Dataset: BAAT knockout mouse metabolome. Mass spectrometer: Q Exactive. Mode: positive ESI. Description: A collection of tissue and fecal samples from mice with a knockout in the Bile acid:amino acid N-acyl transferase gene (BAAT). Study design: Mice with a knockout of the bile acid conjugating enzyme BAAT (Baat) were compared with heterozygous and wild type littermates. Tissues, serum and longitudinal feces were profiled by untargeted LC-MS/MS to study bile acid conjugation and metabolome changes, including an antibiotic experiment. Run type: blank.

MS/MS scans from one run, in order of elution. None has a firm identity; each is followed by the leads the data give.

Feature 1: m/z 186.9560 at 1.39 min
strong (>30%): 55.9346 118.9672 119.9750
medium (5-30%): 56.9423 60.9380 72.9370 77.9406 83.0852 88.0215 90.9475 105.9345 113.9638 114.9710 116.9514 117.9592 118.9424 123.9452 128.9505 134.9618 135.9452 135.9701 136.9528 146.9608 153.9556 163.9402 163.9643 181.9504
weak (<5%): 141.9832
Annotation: Reads as inorganic or metal-containing ion.

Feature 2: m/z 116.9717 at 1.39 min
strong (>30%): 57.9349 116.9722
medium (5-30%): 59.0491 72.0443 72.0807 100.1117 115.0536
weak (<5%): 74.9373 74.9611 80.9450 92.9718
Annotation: Formula: undetermined. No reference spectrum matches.

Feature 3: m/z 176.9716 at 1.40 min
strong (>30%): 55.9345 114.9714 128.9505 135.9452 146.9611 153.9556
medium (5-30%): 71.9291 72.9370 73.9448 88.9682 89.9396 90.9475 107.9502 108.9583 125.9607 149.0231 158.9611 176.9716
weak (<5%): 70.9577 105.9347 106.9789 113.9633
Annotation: Reads as inorganic or metal-containing ion.

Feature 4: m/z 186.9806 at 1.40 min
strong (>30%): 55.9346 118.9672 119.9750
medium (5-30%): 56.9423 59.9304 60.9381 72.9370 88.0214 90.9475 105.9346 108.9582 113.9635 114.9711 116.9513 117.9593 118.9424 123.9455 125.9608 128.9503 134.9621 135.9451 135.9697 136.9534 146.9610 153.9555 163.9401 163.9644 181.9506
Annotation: Reads as inorganic or metal-containing ion.

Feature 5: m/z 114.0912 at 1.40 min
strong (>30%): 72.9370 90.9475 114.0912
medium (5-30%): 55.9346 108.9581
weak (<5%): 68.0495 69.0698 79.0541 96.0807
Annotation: Best ion formula, uncertain: C6H12NO+. Much of the strong signal is not assigned to this ion.

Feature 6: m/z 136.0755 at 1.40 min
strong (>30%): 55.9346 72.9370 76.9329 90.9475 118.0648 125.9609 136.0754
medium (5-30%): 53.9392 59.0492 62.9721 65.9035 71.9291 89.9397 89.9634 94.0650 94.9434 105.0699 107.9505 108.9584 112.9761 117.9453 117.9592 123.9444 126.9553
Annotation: The ion is C8H10NO+.

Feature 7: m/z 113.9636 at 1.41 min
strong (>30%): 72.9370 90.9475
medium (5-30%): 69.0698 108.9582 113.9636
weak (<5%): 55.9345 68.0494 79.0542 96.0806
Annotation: Reads as iron adduct ion (FeC2H4NO+).

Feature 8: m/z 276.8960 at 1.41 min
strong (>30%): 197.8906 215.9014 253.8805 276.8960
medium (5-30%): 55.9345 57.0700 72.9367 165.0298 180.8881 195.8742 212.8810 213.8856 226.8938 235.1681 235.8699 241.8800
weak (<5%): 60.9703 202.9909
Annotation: Reads as inorganic or metal-containing ion.

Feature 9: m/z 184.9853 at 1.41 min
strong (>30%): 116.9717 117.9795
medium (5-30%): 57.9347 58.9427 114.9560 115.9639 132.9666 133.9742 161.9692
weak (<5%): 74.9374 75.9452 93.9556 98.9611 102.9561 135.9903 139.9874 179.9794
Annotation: Reads as inorganic or metal-containing ion.

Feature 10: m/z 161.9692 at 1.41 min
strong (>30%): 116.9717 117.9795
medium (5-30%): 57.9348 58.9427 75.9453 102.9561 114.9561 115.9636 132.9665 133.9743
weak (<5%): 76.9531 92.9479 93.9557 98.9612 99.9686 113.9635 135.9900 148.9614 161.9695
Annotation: Reads as inorganic or metal-containing ion.

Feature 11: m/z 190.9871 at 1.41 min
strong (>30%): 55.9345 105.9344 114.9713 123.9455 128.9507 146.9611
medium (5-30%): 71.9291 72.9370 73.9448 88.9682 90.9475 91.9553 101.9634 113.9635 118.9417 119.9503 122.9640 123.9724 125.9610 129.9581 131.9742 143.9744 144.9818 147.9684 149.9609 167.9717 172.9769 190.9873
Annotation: Reads as inorganic or metal-containing ion.

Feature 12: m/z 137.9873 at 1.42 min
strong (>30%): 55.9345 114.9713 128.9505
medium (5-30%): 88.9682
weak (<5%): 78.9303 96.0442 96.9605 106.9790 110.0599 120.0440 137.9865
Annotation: Reads as inorganic or metal-containing ion.

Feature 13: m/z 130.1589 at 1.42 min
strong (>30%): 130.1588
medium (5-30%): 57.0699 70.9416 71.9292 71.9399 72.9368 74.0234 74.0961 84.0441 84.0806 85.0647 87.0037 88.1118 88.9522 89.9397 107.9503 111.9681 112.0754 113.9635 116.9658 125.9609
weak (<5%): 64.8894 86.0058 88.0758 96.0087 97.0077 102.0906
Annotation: Best ion formula, uncertain: C8H20N+. Much of the strong signal is not assigned to this ion.

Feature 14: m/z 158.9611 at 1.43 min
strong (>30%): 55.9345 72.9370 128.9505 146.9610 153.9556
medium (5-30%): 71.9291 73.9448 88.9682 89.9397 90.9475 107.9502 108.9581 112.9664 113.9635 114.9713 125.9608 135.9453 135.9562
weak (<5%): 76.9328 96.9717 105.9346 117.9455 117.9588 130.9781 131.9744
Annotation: Reads as inorganic or metal-containing ion.

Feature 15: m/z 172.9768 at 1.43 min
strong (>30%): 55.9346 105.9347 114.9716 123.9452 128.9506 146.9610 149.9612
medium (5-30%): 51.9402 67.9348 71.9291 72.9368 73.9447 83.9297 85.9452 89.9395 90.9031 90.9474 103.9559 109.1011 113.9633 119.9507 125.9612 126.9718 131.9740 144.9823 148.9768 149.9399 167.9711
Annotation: Reads as inorganic or metal-containing ion.

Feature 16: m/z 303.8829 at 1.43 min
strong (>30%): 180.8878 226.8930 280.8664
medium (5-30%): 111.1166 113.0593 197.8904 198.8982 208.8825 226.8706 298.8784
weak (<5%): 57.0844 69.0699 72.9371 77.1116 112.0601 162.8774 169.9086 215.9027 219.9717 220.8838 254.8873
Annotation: Reads as inorganic or metal-containing ion.

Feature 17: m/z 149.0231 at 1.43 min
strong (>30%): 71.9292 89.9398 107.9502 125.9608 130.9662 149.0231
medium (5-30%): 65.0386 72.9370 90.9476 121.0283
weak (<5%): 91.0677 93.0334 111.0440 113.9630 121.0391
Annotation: Reads as inorganic or metal-containing ion.

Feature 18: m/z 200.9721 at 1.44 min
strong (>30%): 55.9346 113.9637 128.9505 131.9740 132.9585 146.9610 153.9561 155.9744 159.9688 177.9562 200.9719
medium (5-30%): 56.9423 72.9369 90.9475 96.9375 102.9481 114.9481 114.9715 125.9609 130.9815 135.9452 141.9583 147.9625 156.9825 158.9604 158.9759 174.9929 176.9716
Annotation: Reads as inorganic or metal-containing ion.

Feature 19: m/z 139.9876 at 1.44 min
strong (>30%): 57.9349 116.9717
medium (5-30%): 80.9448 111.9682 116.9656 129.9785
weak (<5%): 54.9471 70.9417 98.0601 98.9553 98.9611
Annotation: Reads as inorganic or metal-containing ion.
